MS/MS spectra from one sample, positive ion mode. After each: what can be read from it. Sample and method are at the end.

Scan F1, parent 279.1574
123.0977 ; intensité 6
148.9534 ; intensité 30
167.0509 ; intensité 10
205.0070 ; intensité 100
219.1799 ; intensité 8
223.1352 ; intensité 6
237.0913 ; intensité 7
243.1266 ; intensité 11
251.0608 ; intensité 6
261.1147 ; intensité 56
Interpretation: Ion formula C16H23O4+; adduct and structure open. A better scan would help confirm this. Much of the strong signal is not assigned to this ion. RT 87.3 min.

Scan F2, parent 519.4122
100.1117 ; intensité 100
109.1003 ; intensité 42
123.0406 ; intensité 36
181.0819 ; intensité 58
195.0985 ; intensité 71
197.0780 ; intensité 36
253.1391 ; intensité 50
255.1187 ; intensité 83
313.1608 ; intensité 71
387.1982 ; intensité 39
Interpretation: Best ion formula, uncertain: C31H55N2O4+. A better scan would help confirm this. RT 87.4 min.

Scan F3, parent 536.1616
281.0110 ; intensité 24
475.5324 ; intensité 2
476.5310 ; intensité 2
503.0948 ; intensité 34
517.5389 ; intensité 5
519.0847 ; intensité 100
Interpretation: Reads as siloxane background ion. A better scan would help confirm this. Estimated probability 0.93. RT 87.4 min.

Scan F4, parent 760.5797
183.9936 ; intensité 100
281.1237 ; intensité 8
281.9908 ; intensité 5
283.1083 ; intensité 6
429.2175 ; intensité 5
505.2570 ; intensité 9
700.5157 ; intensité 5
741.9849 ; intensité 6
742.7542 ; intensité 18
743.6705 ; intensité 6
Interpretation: Likely the lipid PC 34:1 (C42H82NO8P, [M+H]+). Estimated probability 0.76. RT 87.4 min.
Peak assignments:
283.1083 C14H20O4P+

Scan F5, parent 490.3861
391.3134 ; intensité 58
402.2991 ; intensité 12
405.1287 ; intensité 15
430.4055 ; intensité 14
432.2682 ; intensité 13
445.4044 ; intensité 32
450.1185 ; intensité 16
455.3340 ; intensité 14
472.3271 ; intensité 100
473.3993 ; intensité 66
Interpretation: Best ion formula, uncertain: C30H52NO4+. Much of the strong signal is not assigned to this ion. RT 87.5 min.

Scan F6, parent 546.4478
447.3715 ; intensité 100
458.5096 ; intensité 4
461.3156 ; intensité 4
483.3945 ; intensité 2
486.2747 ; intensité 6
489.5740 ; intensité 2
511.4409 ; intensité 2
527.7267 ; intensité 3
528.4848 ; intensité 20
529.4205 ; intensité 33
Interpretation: Best ion formula, uncertain: C34H60NO4+. A better scan would help confirm this. RT 87.5 min.

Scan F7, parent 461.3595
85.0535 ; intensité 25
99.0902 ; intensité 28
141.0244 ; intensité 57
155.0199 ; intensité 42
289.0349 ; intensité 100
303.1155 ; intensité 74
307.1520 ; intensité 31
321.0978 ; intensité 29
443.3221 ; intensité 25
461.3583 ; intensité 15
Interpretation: Ion formula C29H49O4+; adduct and structure open. A better scan would help confirm this. Much of the strong signal is not assigned to this ion. RT 87.5 min.

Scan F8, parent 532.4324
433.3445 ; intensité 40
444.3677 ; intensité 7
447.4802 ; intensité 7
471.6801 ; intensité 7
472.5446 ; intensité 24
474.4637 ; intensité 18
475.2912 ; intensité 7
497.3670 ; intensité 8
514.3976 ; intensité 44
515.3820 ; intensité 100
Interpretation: Best ion formula, uncertain: C33H58NO4+. RT 87.6 min.

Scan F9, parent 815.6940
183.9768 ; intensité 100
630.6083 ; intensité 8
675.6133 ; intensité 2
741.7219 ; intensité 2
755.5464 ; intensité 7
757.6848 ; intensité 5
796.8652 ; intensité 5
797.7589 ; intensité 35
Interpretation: Best ion formula, uncertain: C47H96N2O6P+. RT 87.7 min.

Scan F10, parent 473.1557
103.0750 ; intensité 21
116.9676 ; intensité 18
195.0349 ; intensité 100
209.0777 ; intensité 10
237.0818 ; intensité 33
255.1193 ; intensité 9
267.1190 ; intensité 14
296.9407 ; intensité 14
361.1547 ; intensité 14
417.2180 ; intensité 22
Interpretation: Small ions: 103.0750 C5H11O2+. RT 87.7 min.

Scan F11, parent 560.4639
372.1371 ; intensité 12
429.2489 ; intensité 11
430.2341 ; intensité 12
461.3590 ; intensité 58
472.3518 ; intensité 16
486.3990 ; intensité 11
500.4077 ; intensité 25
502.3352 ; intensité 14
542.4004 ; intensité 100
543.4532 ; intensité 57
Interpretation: Best ion formula, uncertain: C35H62NO4+. A better scan would help confirm this. RT 87.9 min.

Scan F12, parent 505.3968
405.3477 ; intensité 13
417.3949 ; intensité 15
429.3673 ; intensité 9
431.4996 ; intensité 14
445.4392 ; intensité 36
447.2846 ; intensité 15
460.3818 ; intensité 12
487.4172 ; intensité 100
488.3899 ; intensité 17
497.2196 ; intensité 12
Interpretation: Best ion formula, uncertain: C30H53N2O4+. A better scan would help confirm this. Much of the strong signal is not assigned to this ion. RT 88.0 min.

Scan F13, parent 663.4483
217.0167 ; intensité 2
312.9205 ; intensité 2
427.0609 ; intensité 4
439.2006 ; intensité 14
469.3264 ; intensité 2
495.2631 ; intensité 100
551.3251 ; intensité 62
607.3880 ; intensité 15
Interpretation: [M+H]+ of C42H63O4P, probably Tris(2,4-di-tert-butylphenyl)phosphate, CC(C)(C)c1ccc(OP(=O)(Oc2ccc(C(C)(C)C)cc2C(C)(C)C)Oc2ccc(C(C)(C)C)cc2C(C)(C)C)c(C(C)(C)C)c1. Estimated probability 0.80. RT 88.0 min.
Candidates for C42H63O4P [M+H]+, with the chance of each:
Tris(2,4-di-tert-butylphenyl)phosphate, CC(C)(C)c1ccc(OP(=O)(Oc2ccc(C(C)(C)C)cc2C(C)(C)C)Oc2ccc(C(C)(C)C)cc2C(C)(C)C)c(C(C)(C)C)c1, p=80%
tris(3,5-ditert-butylphenyl) phosphate, CC(C)(C)c1cc(OP(=O)(Oc2cc(C(C)(C)C)cc(C(C)(C)C)c2)Oc2cc(C(C)(C)C)cc(C(C)(C)C)c2)cc(C(C)(C)C)c1, p=4%
none of these, p=16%
Peak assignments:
607.3880 C38H56O4P+ loss of C4H8
551.3251 C34H48O4P+
495.2631 C30H40O4P+
439.2006 C26H32O4P+

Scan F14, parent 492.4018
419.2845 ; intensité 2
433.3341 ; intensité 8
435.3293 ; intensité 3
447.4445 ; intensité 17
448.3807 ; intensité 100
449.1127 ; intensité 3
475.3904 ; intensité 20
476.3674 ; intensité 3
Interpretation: Best ion formula, uncertain: C30H54NO4+. A better scan would help confirm this. RT 88.1 min.

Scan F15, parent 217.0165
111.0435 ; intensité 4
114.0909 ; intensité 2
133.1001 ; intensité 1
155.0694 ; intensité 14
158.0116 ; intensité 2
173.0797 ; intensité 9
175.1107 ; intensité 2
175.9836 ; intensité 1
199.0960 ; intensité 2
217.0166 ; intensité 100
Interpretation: Small ions: 111.0435 C6H7O2+. RT 88.1 min.

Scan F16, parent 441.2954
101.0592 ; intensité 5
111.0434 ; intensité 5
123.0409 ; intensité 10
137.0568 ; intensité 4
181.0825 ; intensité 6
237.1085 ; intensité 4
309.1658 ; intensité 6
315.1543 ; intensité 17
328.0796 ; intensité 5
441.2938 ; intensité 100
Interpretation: Best ion formula, uncertain: C26H42NaO4+. Estimated probability 0.66. RT 88.3 min.
Candidates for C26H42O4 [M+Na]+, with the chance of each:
Diisononyl phthalate, CC(C)CCCCCCOC(=O)c1ccccc1C(=O)OCCCCCCC(C)C, p=28%
Bis(3,5,5-trimethylhexyl) phthalate, CC(CCOC(=O)c1ccccc1C(=O)OCCC(C)CC(C)(C)C)CC(C)(C)C, p=4%
none of these, p=68%
Peak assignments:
441.2938 C26H42NaO4+ (precursor)
315.1543 C17H24NaO4+
237.1085 C11H18NaO4+
181.0825 C8H14NaO3+
137.0568 C6H10NaO2+
123.0409 C5H8NaO2+
111.0434 C6H7O2+
101.0592 C5H9O2+

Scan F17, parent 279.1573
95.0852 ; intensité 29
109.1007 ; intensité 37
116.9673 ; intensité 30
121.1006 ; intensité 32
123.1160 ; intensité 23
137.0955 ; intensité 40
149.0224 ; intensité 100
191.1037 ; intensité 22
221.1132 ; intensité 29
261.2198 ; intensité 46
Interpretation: C16H23O4+; most likely C16H22O4 as [M+H]+. No structure assigned. Likely class: Benzene and substituted derivatives. Estimated probability 0.85. RT 88.3 min.
Candidates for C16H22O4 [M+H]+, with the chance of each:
Dibutyl phthalate, CCCCOC(=O)c1ccccc1C(=O)OCCCC, p=26%
MEHP, CCCCC(CC)COC(=O)c1ccccc1C(=O)O, p=9%
Diisobutyl phthalate, CC(C)COC(=O)c1ccccc1C(=O)OCC(C)C, p=8%
Octyl hydrogen phthalate, CCCCCCCCOC(=O)c1ccccc1C(=O)O, p=4%
none of these, p=53%
Peak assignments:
149.0224 C8H5O3+
137.0955 C9H13O+
123.1160 C9H15+
121.1006 C9H13+
109.1007 C8H13+
95.0852 C7H11+

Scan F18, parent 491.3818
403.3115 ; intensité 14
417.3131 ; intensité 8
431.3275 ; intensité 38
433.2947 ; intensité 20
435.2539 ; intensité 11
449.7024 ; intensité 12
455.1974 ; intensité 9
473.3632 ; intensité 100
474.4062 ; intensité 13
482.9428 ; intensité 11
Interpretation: Best ion formula, uncertain: C29H51N2O4+. A better scan would help confirm this. Much of the strong signal is not assigned to this ion. RT 88.4 min.

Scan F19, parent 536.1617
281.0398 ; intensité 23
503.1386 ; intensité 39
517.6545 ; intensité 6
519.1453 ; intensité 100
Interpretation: Reads as siloxane background ion. A better scan would help confirm this. Estimated probability 0.93. RT 88.5 min.

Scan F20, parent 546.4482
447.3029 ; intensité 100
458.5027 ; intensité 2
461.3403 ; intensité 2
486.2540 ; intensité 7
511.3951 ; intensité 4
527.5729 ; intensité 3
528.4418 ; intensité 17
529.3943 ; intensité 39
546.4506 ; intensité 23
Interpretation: Best ion formula, uncertain: C34H60NO4+. A better scan would help confirm this. Much of the strong signal is not assigned to this ion. RT 88.5 min.

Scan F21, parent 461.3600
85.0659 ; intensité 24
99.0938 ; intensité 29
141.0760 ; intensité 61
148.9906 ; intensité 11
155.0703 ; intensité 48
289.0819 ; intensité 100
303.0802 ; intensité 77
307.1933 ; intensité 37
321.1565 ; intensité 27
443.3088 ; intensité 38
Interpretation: Ion formula C29H49O4+; adduct and structure open. A better scan would help confirm this. Much of the strong signal is not assigned to this ion. RT 88.5 min.

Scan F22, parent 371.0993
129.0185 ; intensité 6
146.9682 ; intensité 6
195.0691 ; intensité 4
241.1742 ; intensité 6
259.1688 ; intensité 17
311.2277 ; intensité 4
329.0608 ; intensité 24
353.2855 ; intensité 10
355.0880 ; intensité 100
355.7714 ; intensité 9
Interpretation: Reads as siloxane background ion. A better scan would help confirm this. Estimated probability 0.93. RT 88.6 min.

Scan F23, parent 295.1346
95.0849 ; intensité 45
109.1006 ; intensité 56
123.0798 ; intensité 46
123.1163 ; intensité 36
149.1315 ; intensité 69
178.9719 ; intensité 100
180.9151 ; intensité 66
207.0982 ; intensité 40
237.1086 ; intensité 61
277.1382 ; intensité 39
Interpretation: Small ions: 149.1315 C11H17+, 123.1163 C9H15+, 123.0798 C8H11O+, 109.1006 C8H13+, 95.0849 C7H11+. RT 88.6 min.

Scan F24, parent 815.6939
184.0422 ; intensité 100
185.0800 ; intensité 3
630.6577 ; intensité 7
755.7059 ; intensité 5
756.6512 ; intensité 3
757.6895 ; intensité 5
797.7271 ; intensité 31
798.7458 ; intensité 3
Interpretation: A weak lead: SM 42:1;O2, C47H96N2O6P, [M]+. Estimated probability 0.68. RT 88.7 min.
Peak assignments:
757.6895 C45H94N2O4P+ loss of C2H2O2

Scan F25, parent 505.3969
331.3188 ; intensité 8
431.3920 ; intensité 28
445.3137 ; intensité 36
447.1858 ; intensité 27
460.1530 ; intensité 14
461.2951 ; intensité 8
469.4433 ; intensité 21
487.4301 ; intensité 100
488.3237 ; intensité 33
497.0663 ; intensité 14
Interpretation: Best ion formula, uncertain: C30H53N2O4+. A better scan would help confirm this. Much of the strong signal is not assigned to this ion. RT 89.0 min.

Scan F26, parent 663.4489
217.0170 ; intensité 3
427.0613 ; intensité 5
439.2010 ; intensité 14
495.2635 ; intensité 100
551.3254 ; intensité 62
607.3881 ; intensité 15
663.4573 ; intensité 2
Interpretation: [M+H]+ of C42H63O4P, probably Tris(2,4-di-tert-butylphenyl)phosphate, CC(C)(C)c1ccc(OP(=O)(Oc2ccc(C(C)(C)C)cc2C(C)(C)C)Oc2ccc(C(C)(C)C)cc2C(C)(C)C)c(C(C)(C)C)c1. Likely class: Organic phosphoric acids and derivatives. Estimated probability 0.80. RT 89.0 min.
Candidates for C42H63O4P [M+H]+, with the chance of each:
Tris(2,4-di-tert-butylphenyl)phosphate, CC(C)(C)c1ccc(OP(=O)(Oc2ccc(C(C)(C)C)cc2C(C)(C)C)Oc2ccc(C(C)(C)C)cc2C(C)(C)C)c(C(C)(C)C)c1, p=80%
tris(3,5-ditert-butylphenyl) phosphate, CC(C)(C)c1cc(OP(=O)(Oc2cc(C(C)(C)C)cc(C(C)(C)C)c2)Oc2cc(C(C)(C)C)cc(C(C)(C)C)c2)cc(C(C)(C)C)c1, p=4%
none of these, p=16%
Peak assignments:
663.4573 C42H64O4P+ (precursor)
607.3881 C38H56O4P+ loss of C4H8
551.3254 C34H48O4P+
495.2635 C30H40O4P+
439.2010 C26H32O4P+

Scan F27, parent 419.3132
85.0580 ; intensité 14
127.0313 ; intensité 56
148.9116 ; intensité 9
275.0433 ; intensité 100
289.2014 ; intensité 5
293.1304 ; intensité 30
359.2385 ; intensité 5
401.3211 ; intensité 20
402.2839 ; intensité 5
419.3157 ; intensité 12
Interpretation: Best ion formula, uncertain: C26H43O4+. A better scan would help confirm this. Much of the strong signal is not assigned to this ion. RT 89.1 min.

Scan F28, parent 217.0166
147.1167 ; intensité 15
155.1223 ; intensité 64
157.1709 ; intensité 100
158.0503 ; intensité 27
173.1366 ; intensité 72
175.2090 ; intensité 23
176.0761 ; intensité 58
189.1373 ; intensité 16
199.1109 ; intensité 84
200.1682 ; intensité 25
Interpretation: Unknown. RT 89.1 min.

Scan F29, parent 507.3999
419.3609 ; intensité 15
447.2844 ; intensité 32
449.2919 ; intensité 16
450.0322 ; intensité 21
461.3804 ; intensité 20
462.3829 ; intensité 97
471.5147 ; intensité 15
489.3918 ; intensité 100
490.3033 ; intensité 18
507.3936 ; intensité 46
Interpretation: Best ion formula, uncertain: C31H55O5+. A better scan would help confirm this. Much of the strong signal is not assigned to this ion. RT 89.2 min.

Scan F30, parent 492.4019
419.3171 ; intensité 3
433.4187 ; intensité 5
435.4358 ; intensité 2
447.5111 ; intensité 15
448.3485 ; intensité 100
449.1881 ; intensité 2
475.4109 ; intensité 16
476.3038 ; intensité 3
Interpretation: Best ion formula, uncertain: C30H54NO4+. A better scan would help confirm this. Much of the strong signal is not assigned to this ion. RT 89.3 min.

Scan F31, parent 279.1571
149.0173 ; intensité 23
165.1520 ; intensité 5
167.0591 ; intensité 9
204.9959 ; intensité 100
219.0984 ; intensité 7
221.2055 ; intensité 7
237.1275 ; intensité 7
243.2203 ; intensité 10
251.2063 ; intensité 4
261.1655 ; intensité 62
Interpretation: Ion formula C16H23O4+; adduct and structure open. A better scan would help confirm this. Much of the strong signal is not assigned to this ion. RT 89.4 min.

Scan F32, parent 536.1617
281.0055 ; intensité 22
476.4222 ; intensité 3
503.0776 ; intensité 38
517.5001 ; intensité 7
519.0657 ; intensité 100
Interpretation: Reads as siloxane background ion. A better scan would help confirm this. Estimated probability 0.93. RT 89.5 min.

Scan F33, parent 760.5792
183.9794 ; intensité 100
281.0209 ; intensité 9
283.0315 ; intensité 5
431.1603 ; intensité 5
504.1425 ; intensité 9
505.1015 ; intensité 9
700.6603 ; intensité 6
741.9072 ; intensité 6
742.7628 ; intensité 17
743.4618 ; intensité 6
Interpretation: A weak lead: PC 34:1, C42H82NO8P, [M+H]+. Estimated probability 0.66. RT 89.5 min.

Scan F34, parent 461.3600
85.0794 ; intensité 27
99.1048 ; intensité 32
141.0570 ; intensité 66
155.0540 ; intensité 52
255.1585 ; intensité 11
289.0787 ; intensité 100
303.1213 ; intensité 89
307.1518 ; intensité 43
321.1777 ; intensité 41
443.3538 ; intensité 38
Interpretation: Ion formula C29H49O4+; adduct and structure open. A better scan would help confirm this. Much of the strong signal is not assigned to this ion. RT 89.6 min.

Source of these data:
Organism or sample type: Mus musculus
Acquired on: LTQ Orbitrap Velos Pro
This injection: method: lipidomics LC-MS/MS positive mode, LTQ Orbitrap Velos Pro; time: 7 days; material: lung
Title: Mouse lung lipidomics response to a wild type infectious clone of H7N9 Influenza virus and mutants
